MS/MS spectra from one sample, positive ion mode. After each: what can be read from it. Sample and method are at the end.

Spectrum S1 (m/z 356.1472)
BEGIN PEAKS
    85.029 | 6 <C4H5O2+>
    86.097 | 16 <C5H12N+>
    99.044 | 6 <C5H7O2+>
    104.107 | 72 <C5H14NO+>
    125.000 | 6 <C2H6O4P+>
    127.040 | 2
    133.088 | 2
    159.066 | 5 <C7H11O4+>
    173.081 | 4 <C8H13O4+>
    176.107 | 23 <C11H14NO+>
    184.074 | 100 <C5H15NO4P+>
    321.100 | 2
    338.136 | 4 <C13H25NO7P+ loss of H2O>
    339.114 | 4
END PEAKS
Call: A weak lead: LPC 5:1;O, C13H26NO8P, [M+H]+. tR 55 s.

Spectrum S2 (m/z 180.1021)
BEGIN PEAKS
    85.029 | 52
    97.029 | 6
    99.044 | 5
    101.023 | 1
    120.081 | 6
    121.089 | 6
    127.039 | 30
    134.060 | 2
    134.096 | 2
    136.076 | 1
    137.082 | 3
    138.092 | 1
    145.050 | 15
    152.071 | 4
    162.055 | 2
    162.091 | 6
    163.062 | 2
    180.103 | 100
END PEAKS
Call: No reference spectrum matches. Formula: undetermined. Mass differences fit H2O to 162.091, C2H4O2 to 120.081. By mass alone: 162.091 C10H12NO+, 152.071 C8H10NO2+, 137.082 C6H9N4+, 120.081 C8H10N+, 99.044 C5H7O2+, 97.029 C5H5O2+, 85.029 C4H5O2+. tR 55 s.

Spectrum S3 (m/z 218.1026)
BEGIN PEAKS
    96.045 | 9 <C5H6NO+>
    98.060 | 5 <C5H8NO+>
    126.055 | 12 <C6H8NO2+ loss of C3H8O3>
    138.055 | 100 <C7H8NO2+ loss of C2H8O3>
    140.071 | 2
    158.081 | 2
    168.066 | 13 <C8H10NO3+ loss of CH6O2>
END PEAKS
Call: Tentatively COC1C(CO)OC(O)C(NC(C)=O)C1O or a related isomer (C9H17NO6, [M+H-H2O]+). Class: Organooxygen compounds. tR 56 s.
Candidates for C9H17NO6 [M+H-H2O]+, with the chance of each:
- COC1C(CO)OC(O)C(NC(C)=O)C1O: 0.16
- COC1C(O)C(CO)OC(O)C1NC(C)=O: 0.16
- COCC1OC(O)C(NC(C)=O)C(O)C1O: 0.09
- Methyl 2-acetamido-2-deoxy-glucopyranoside, COC1OC(CO)C(O)C(O)C1NC(C)=O: 0.07
- other: 0.52

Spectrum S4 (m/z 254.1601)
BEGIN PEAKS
    81.034 | 12 <C5H5O+>
    85.029 | 18 <C4H5O2+>
    87.044 | 13 <C4H7O2+>
    97.029 | 17 <C5H5O2+>
    99.044 | 27 <C5H7O2+>
    109.028 | 19 <C6H5O2+>
    111.044 | 19 <C6H7O2+>
    127.039 | 100 <C6H7O3+>
    141.055 | 20 <C7H9O3+>
    145.050 | 12
    159.065 | 13 <C7H11O4+ loss of C3H13NO2>
    169.050 | 26
    187.061 | 22
    191.091 | 11 <C8H15O5+ loss of C2H9NO>
    194.082 | 11
    194.116 | 22
    208.134 | 11
    223.109 | 17
    236.056 | 16
    236.090 | 22
    236.126 | 22
    236.165 | 17
END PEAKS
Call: Tentative composition C10H24NO6+. This spectrum alone may not be enough to confirm it. tR 56 s.
Candidates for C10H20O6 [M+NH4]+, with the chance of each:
- O=CCOCCOCCOCCOCCO: 0.16
- OCCOCCOCCOCC1OCCO1 (in silico): 0.06
- other: 0.78

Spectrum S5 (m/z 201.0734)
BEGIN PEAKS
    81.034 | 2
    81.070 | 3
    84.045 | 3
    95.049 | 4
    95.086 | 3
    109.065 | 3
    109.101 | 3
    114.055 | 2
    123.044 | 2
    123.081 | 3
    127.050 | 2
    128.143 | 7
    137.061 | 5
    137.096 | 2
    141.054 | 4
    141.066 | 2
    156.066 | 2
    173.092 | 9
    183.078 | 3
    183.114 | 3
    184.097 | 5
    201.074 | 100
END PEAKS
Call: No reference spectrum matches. Formula: undetermined. By mass alone: 156.066 C7H10NO3+, 141.066 C6H9N2O2+, 127.050 C5H7N2O2+, 84.045 C4H6NO+. Commonly read as 84.045 (glutamate or glutamine fragment), though other structures fit. tR 57 s.

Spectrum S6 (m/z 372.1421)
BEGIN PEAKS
    85.029 | 4
    86.097 | 17 <C5H12N+>
    87.044 | 4 <C4H7O2+>
    97.029 | 2
    99.044 | 3
    104.107 | 58 <C5H14NO+>
    111.044 | 2
    115.039 | 3
    125.000 | 8 <C2H6O4P+>
    184.074 | 100 <C5H15NO4P+>
    189.076 | 3
    273.075 | 2
    291.085 | 3
    319.080 | 3
    337.090 | 5
    337.127 | 2
    354.127 | 6
    355.099 | 2
    372.140 | 19 <precursor>
END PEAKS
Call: C13H27NO9P+; most likely C13H26NO9P as [M+H]+. No structure assigned. Class: Glycerophospholipids. tR 58 s.

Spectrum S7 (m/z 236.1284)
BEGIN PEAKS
    84.045 | 2 <C4H6NO+>
    95.049 | 2 <C6H7O+>
    98.060 | 2 <C5H8NO+>
    111.044 | 2 <C6H7O2+>
    126.055 | 4 <C6H8NO2+>
    136.062 | 1
    138.055 | 5 <C7H8NO2+ loss of C6H10O>
    144.066 | 2 <C6H10NO3+ loss of C7H8>
    162.092 | 2 <C10H12NO+ loss of C3H6O2>
    168.065 | 2 <C8H10NO3+ loss of C5H8>
    176.107 | 5 <C11H14NO+ loss of C2H4O2>
    177.066 | 1
    186.076 | 2
    190.085 | 2
    190.123 | 2 <C12H16NO+ loss of CH2O2>
    201.077 | 2
    204.086 | 2
    204.122 | 2
    218.080 | 2
    218.119 | 7
    218.154 | 7
    236.129 | 100 <precursor>
END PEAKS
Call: The ion is C13H18NO3+. tR 59 s.

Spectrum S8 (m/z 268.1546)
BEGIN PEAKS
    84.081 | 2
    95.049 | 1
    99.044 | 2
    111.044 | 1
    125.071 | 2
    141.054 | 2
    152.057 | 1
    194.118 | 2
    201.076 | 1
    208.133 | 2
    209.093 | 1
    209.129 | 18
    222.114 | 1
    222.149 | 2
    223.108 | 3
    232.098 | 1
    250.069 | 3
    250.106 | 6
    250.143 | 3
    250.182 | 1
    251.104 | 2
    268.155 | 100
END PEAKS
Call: The ion is C14H22NO4+. A better scan would help confirm this. tR 61 s.

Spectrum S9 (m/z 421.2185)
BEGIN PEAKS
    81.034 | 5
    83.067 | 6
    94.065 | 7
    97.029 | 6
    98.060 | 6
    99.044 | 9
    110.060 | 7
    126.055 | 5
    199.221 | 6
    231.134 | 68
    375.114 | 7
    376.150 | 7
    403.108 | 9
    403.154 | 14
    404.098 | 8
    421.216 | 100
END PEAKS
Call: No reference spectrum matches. Formula candidates: C18H33N2O9+ (57% of fragment height). By mass alone: 126.055 C6H8NO2+, 110.060 C6H8NO+, 99.044 C5H7O2+, 98.060 C5H8NO+, 97.029 C5H5O2+, 94.065 C6H8N+, 81.034 C5H5O+. tR 63 s.

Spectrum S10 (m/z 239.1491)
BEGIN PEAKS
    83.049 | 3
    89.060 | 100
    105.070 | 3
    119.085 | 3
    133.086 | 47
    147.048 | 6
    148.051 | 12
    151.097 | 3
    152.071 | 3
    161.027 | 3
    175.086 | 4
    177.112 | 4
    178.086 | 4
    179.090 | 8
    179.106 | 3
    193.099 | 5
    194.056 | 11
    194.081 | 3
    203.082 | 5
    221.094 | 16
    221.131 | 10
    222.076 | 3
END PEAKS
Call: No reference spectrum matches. Formula candidates: C10H23O6+ (41% of fragment height). By mass alone: 89.060 C4H9O2+. Commonly read as 89.060 (polyethylene glycol unit), though other structures fit. tR 64 s.

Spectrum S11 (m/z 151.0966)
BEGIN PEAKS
    82.014 | 4
    86.993 | 3
    87.044 | 36 <C4H7O2+ loss of C2H8O2>
    89.060 | 100 <C4H9O2+ (*CCOCCO)>
    100.024 | 13
    105.003 | 7
    105.070 | 3
    107.070 | 3
    107.086 | 2
    110.009 | 6
    119.016 | 3
    123.081 | 3
    128.019 | 26
    133.086 | 3
    151.097 | 4 <precursor>
END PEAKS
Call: Likely Triethylene glycol, OCCOCCOCCO (C6H14O4, [M+H]+). Class: Organooxygen compounds. tR 65 s.
Candidates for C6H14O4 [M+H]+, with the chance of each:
- Triethylene glycol, OCCOCCOCCO: 0.80
- other: 0.20

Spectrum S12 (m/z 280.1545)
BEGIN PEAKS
    86.060 | 2 <C4H8NO+>
    95.049 | 1 <C6H7O+>
    111.044 | 1 <C6H7O2+>
    120.081 | 2 <C8H10N+>
    124.076 | 2 <C7H10NO+>
    149.024 | 2 <C8H5O3+>
    150.027 | 2
    158.090 | 2
    164.070 | 1 <C9H10NO2+>
    218.081 | 1 <C12H12NO3+ loss of C3H10O>
    220.134 | 1 <C13H18NO2+ loss of C2H4O2>
    230.102 | 1
    234.076 | 1
    234.113 | 2 <C13H16NO3+ loss of C2H6O>
    235.108 | 2
    248.091 | 1
    248.112 | 1
    262.109 | 4
    262.146 | 4
    262.181 | 1
    263.102 | 3
    280.156 | 100 <precursor>
END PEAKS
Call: Tentative composition C15H22NO4+. tR 65 s.

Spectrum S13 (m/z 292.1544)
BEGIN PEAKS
    95.049 | 2 <C6H7O+>
    98.060 | 1 <C5H8NO+>
    99.044 | 1 <C5H7O2+>
    100.112 | 2 <C6H14N+>
    124.076 | 1 <C7H10NO+>
    163.061 | 1
    176.092 | 1 <C7H14NO4+>
    176.106 | 1 <C11H14NO+>
    180.085 | 1
    194.100 | 2
    214.087 | 1 <C13H12NO2+ loss of C3H10O2>
    239.092 | 2
    242.103 | 2
    246.113 | 2 <C14H16NO3+ loss of C2H6O>
    246.150 | 1 <C15H20NO2+ loss of CH2O2>
    247.105 | 1
    257.065 | 2
    257.100 | 1
    274.109 | 4
    274.147 | 3
    275.103 | 1
    292.155 | 100 <precursor>
END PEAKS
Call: Tentative composition C16H22NO4+. tR 66 s.

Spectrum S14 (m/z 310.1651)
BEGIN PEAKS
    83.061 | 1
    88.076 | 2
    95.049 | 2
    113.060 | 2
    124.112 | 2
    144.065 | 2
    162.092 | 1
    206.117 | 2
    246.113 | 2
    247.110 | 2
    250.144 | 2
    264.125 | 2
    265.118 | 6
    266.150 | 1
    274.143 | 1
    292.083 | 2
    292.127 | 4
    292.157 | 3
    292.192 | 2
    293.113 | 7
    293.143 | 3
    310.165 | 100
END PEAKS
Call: Tentative composition C16H24NO5+. This ion alone may not settle the call. tR 68 s.

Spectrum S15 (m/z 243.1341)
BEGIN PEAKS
    81.070 | 5 <C6H9+>
    96.081 | 3 <C6H10N+>
    98.060 | 2 <C5H8NO+>
    98.097 | 12 <C6H12N+>
    99.080 | 2 <C6H11O+>
    100.112 | 3 <C6H14N+>
    110.060 | 5 <C6H8NO+>
    116.071 | 7 <C5H10NO2+>
    116.107 | 2 <C6H14NO+>
    127.086 | 2 <C6H11N2O+>
    140.071 | 6 <C7H10NO2+>
    151.076 | 2 <C9H11O2+ loss of C2H8N2O2>
    181.134 | 2 <C10H17N2O+ loss of CH2O3>
    183.114 | 3 <C9H15N2O2+ loss of C2H4O2>
    184.097 | 3 <C9H14NO3+ loss of C2H5NO>
    199.123 | 2
    201.124 | 9 <C9H17N2O3+ loss of C2H2O>
    207.150 | 3
    225.124 | 3 <C11H17N2O3+ loss of H2O>
    225.160 | 16
    226.144 | 8
    243.135 | 100 <precursor>
END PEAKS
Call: Tentative composition C11H19N2O4+. tR 71 s.

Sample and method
Source given for the study: Ocean Environmental Samples
Instrument: Q Exactive
Study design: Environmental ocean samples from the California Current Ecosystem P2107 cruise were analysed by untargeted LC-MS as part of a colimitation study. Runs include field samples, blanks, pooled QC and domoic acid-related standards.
Sample: method: Q Exactive
Study: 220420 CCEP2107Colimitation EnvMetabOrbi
Tags: Ocean
